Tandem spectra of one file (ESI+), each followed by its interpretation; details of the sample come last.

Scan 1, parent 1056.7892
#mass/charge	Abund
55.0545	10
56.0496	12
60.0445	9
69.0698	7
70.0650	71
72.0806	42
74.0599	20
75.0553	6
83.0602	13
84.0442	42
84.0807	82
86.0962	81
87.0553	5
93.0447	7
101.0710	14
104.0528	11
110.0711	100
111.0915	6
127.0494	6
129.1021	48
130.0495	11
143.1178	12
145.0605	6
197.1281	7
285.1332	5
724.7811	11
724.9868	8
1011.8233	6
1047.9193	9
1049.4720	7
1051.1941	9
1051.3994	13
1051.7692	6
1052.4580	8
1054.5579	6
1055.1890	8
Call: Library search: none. No confident formula. Fragments with one fitting formula: 145.0605 C5H9N2O3+, 143.1178 C7H15N2O+, 130.0495 C5H8NO3+, 129.1021 C6H13N2O+, 127.0494 C5H7N2O2+, 111.0915 C6H11N2+, 110.0711 C5H8N3+, 101.0710 C4H9N2O+, 93.0447 C5H5N2+, 87.0553 C3H7N2O+, 86.0962 C5H12N+, 84.0807 C5H10N+, 84.0442 C4H6NO+, 83.0602 C4H7N2+, 75.0553 C2H7N2O+, 74.0599 C3H8NO+, 72.0806 C4H10N+, 70.0650 C4H8N+, 69.0698 C5H9+, 60.0445 C2H6NO+, 56.0496 C3H6N+, 55.0545 C4H7+. It comes off at 4.2 min.

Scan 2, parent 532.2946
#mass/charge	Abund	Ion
55.0544	13	C4H7+
70.0650	59	C4H8N+
72.0807	40	C4H10N+
84.0805	12	C5H10N+
86.0962	12	C5H12N+
93.0699	9	C7H9+
95.0849	11	C7H11+
110.0711	13
119.0855	15	C9H11+
120.0804	22	C8H10N+
126.0215	81	C2H8NO3S+
129.1019	21
145.1009	12	C11H13+
157.1010	13	C12H13+
159.1162	11	C12H15+
169.1007	12	C13H13+
197.1314	15	C15H17+
199.1477	13	C15H19+
208.0634	12	C7H14NO4S+
209.1319	18	C16H17+
211.1481	15	C16H19+
223.1474	10	C17H19+
225.1620	9
227.1428	14	C16H19O+
235.1483	12	C18H19+
237.1632	10	C18H21+
241.1594	8
310.1810	26
317.2255	25	C24H29+
335.2357	47	C24H31O+ (loss of C2H15NO7S)
418.6786	9
460.2526	38
478.2611	66	C26H40NO5S+ (loss of 3 H2O)
496.2732	100	C26H42NO6S+ (loss of 2 H2O)
514.2831	44	C26H44NO7S+ (loss of H2O)
532.2886	35	C26H46NO8S+ precursor
Call: Best ion formula, uncertain: C26H46NO8S+. This scan alone may not settle the call. (p = 0.70). It comes off at 4.5 min.

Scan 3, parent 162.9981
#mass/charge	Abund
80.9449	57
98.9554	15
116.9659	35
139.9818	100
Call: Likely inorganic or metal-containing ion. (p = 0.80). It comes off at 4.2 min.

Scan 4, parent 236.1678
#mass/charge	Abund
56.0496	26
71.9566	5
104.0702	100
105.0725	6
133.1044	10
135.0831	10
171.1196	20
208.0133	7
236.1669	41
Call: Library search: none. Formula candidates: C11H26NO2S+ 0.85. Top candidate: [M+H]+ of C11H25NO2S. Assuming C11H26NO2S+: peaks explained: 171.1196 C10H19S+, 135.0831 C6H15OS+, 133.1044 C7H17S+, 104.0702 C4H10NO2+, 56.0496 C3H6N+. It comes off at 4.2 min.

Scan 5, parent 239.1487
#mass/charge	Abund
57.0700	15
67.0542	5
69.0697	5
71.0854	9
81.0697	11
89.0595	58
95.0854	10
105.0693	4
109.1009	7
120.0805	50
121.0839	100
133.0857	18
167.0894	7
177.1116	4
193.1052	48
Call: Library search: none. No confident formula. Fragments with one fitting formula: 133.0857 C6H13O3+, 120.0805 C8H10N+, 89.0595 C4H9O2+, 71.0854 C5H11+, 57.0700 C4H9+. It comes off at 4.3 min.

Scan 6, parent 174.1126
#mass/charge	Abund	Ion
86.0962	100	C5H12N+ (loss of C3H4O3)
128.1068	23	C7H14NO+ (loss of CH2O2)
132.1016	24	C6H14NO2+ (loss of C2H2O)
Call: Tentatively N-acetyl-l-leucine, CC(=O)NC(CC(C)C)C(=O)O or a related isomer (C8H15NO3, [M+H]+). Class: Carboxylic acids and derivatives. (p = 0.63). It comes off at 4.0 min.
Candidates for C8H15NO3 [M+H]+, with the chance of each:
  N-acetyl-l-leucine, CC(=O)NC(CC(C)C)C(=O)O: 63%
  N-Acetyl-allo-isoleucine, CCC(C)C(NC(C)=O)C(=O)O: 6%
  N-acetyl-d-norleucine, CCCCC(NC(C)=O)C(=O)O: 6%
  not listed: 25%

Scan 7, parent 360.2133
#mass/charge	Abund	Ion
69.0699	8	C5H9+
70.0651	10	C4H8N+
86.0962	100	C5H12N+
132.1015	10	C6H14NO2+
183.1124	4	C9H15N2O2+ (loss of C7H15NO4)
201.1231	10	C9H17N2O3+ (loss of C7H13NO3)
229.1177	38	C10H17N2O4+ (loss of C6H13NO2)
247.1281	9	C10H19N2O5+ (loss of C6H11NO)
360.2131	15	C16H30N3O6+ precursor
Call: Tentatively Leu-Asp-Ile, CCC(C)C(NC(=O)C(CC(=O)O)NC(=O)C(N)CC(C)C)C(=O)O or a related isomer (C16H29N3O6, [M+H]+). (p = 0.51). It comes off at 4.1 min.
Candidates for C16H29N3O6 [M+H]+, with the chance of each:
  Ile-Asp-Ile, CCC(C)C(N)C(=O)NC(CC(=O)O)C(=O)NC(C(=O)O)C(C)CC: 13%
  Leu-Asp-Ile, CCC(C)C(NC(=O)C(CC(=O)O)NC(=O)C(N)CC(C)C)C(=O)O: 8%
  Ile-Asp-Leu, CCC(C)C(N)C(=O)NC(CC(=O)O)C(=O)NC(CC(C)C)C(=O)O: 6%
  Leu-Asp-Leu, CC(C)CC(N)C(=O)NC(CC(=O)O)C(=O)NC(CC(C)C)C(=O)O: 6%
  not listed: 67%

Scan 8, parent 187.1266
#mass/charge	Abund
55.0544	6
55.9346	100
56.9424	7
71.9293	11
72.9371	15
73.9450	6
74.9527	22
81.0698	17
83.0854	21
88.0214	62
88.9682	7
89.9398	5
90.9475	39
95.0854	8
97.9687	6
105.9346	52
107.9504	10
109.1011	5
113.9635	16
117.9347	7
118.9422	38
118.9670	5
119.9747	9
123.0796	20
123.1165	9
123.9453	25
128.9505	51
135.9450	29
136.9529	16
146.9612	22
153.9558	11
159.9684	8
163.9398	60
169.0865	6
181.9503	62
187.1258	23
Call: Best ion formula, uncertain: C9H19N2S+. This spectrum alone may not be enough to confirm it. Much of the strong signal is not assigned to this ion. It comes off at 4.0 min.

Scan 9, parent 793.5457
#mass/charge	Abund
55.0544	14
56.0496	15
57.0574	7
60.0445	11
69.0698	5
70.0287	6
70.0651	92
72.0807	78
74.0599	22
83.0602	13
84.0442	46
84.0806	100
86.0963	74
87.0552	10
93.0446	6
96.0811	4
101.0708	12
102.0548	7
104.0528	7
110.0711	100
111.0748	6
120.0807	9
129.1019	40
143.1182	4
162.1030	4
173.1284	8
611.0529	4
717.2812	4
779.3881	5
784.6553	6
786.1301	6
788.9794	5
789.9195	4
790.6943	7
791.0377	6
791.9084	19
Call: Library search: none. No confident formula. Fragments with one fitting formula: 173.1284 C8H17N2O2+, 129.1019 C6H13N2O+, 120.0807 C8H10N+, 110.0711 C5H8N3+, 102.0548 C4H8NO2+, 101.0708 C4H9N2O+, 93.0446 C5H5N2+, 87.0552 C3H7N2O+, 86.0963 C5H12N+, 84.0806 C5H10N+, 84.0442 C4H6NO+, 83.0602 C4H7N2+, 74.0599 C3H8NO+, 72.0807 C4H10N+, 70.0651 C4H8N+, 70.0287 C3H4NO+, 60.0445 C2H6NO+, 56.0496 C3H6N+, 55.0544 C4H7+. It comes off at 4.2 min.

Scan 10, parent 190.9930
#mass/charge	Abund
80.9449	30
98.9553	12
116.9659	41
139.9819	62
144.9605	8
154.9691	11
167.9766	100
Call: Likely inorganic or metal-containing ion. (p = 0.80). It comes off at 4.2 min.

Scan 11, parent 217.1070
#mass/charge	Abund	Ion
55.0544	25	C4H7+ (loss of C6H10O5)
78.8887	5
83.0489	36	C5H7O+ (loss of C5H10O4)
87.0438	7	C4H7O2+ (loss of C6H10O3)
89.0594	22	C4H9O2+ (loss of C6H8O3)
101.0596	20	C5H9O2+ (loss of C5H8O3)
111.0438	83	C6H7O2+ (loss of C4H10O3)
127.0752	8	C7H11O2+ (loss of C3H6O3)
129.0546	11	C6H9O3+ (loss of C4H8O2)
130.0314	6
155.0698	94	C8H11O3+ (loss of C2H6O2)
171.2186	6
173.0804	81	C8H13O4+ (loss of C2H4O)
199.0953	13	C10H15O4+ (loss of H2O)
217.1061	100	C10H17O5+ precursor
Call: Tentatively Lactone G (AA-DEG), O=C1CCCCC(=O)OCCOCCO1 (C10H16O5, [M+H]+). (p = 0.61). It comes off at 4.3 min.
Candidates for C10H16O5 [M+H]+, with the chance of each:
  Lactone G (AA-DEG), O=C1CCCCC(=O)OCCOCCO1: 61%
  not listed: 39%

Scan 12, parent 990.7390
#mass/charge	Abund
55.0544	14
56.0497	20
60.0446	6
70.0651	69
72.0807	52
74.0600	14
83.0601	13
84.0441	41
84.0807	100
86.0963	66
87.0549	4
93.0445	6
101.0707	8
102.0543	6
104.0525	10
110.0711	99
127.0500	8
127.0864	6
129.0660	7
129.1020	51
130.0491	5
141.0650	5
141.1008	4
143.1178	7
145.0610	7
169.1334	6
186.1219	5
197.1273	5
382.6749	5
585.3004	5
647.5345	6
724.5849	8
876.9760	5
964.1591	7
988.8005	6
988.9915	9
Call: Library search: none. No confident formula. Fragments with one fitting formula: 169.1334 C9H17N2O+, 143.1178 C7H15N2O+, 130.0491 C5H8NO3+, 129.1020 C6H13N2O+, 129.0660 C5H9N2O2+, 127.0864 C6H11N2O+, 127.0500 C5H7N2O2+, 110.0711 C5H8N3+, 102.0543 C4H8NO2+, 101.0707 C4H9N2O+, 93.0445 C5H5N2+, 86.0963 C5H12N+, 84.0807 C5H10N+, 84.0441 C4H6NO+, 83.0601 C4H7N2+, 74.0600 C3H8NO+, 72.0807 C4H10N+, 70.0651 C4H8N+, 60.0446 C2H6NO+, 56.0497 C3H6N+, 55.0544 C4H7+. It comes off at 4.2 min.

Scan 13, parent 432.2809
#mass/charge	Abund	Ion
58.9702	4
70.0651	16
84.0444	12
86.0962	10
87.0443	6	C4H7O2+
89.0595	100	C4H9O2+ (*CCOCCO)
130.0494	10
133.0860	34	C6H13O3+ (*CCOCCOCCO)
145.0602	7
177.1115	7	C8H17O4+ (*CCOCCOCCOCCO)
192.0044	6
212.7910	6
415.2525	93	C18H39O10+ (loss of NH3)
432.2786	66	C18H42NO10+ precursor
Call: [M+NH4]+ of C18H38O10, probably Nonaethylene glycol, OCCOCCOCCOCCOCCOCCOCCOCCOCCO. Class: Organooxygen compounds. (p = 0.83). It comes off at 4.0 min.
Candidates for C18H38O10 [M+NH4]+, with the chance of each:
  Nonaethylene glycol, OCCOCCOCCOCCOCCOCCOCCOCCOCCO: 83%
  not listed: 17%

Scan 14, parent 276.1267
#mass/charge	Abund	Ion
56.0496	8	C3H6N+
58.9952	7	C2H3S+
67.0541	7	C5H7+
69.0697	5	C5H9+
76.0213	6	C2H6NS+
79.0540	3	C6H7+ (loss of C6H15NO4S)
81.0697	3	C6H9+ (loss of C6H13NO4S)
86.0058	10	C3H4NS+ (loss of C9H18O4)
86.9897	7	C3H3OS+ (loss of C9H19NO3)
88.0392	2	C3H6NO2+ (loss of C9H16O2S)
91.0539	5	C7H7+ (loss of C5H15NO4S)
93.0698	13	C7H9+ (loss of C5H13NO4S)
95.0852	4	C7H11+ (loss of C5H11NO4S)
97.0106	11	C5H5S+ (loss of C7H17NO4)
97.0646	3	C6H9O+ (loss of C6H13NO3S)
105.0003	3	C3H5O2S+ (loss of C9H17NO2)
107.0854	4	C8H11+ (loss of C4H11NO4S)
109.1010	9	C8H13+ (loss of C4H9NO4S)
119.0853	4	C9H11+ (loss of C3H11NO4S)
132.0112	12	C4H6NO2S+ (loss of C8H16O2)
132.9947	2	C4H5O3S+ (loss of C8H17NO)
135.0801	4	C9H11O+ (loss of C3H11NO3S)
137.0960	4	C9H13O+ (loss of C3H9NO3S)
141.0730	2	C8H13S+ (loss of C4H9NO4)
151.0573	3	C9H11S+ (loss of C3H11NO4)
154.1223	15	C9H16NO+ (loss of C3H6O3S)
169.0676	2	C9H13OS+ (loss of C3H9NO3)
172.1331	6	C9H18NO2+ (loss of C3H4O2S)
177.0728	3	C11H13S+ (loss of CH9NO4)
195.0835	6	C11H15OS+ (loss of CH7NO3)
212.1098	18	C11H18NOS+ (loss of CH2O2 + H2O)
213.0941	2	C11H17O2S+ (loss of CH5NO2)
230.1206	12	C11H20NO2S+ (loss of CH2O2)
258.1151	12	C12H20NO3S+ (loss of H2O)
259.0993	7	C12H19O4S+ (loss of NH3)
276.1258	100	C12H22NO4S+ precursor
Call: Tentatively 2-(7-carboxyheptyl)-1,3-thiazolidine-4-carboxylic acid, O=C(O)CCCCCCCC1NC(C(=O)O)CS1 (C12H21NO4S, [M+H]+). Class: Carboxylic acids and derivatives. (p = 0.68). It comes off at 4.0 min.
Candidates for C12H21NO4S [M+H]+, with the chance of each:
  2-(7-carboxyheptyl)-1,3-thiazolidine-4-carboxylic acid, O=C(O)CCCCCCCC1NC(C(=O)O)CS1: 68%
  not listed: 32%

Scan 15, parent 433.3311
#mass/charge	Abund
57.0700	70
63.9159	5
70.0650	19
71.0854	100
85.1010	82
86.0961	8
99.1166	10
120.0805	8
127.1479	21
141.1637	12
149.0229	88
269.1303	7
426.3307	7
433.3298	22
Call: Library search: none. No confident formula. Fragments with one fitting formula: 141.1637 C10H21+, 127.1479 C9H19+, 120.0805 C8H10N+, 99.1166 C7H15+, 86.0961 C5H12N+, 85.1010 C6H13+, 71.0854 C5H11+, 70.0650 C4H8N+, 57.0700 C4H9+. It comes off at 4.3 min.

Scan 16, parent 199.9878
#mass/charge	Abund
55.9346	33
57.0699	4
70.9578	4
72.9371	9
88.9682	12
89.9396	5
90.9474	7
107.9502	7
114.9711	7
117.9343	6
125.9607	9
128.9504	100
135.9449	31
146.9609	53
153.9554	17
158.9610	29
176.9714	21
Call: Likely inorganic or metal-containing ion. (p = 0.80). It comes off at 4.5 min.

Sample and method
Species: Mus musculus
Acquired on: Q Exactive
Dataset: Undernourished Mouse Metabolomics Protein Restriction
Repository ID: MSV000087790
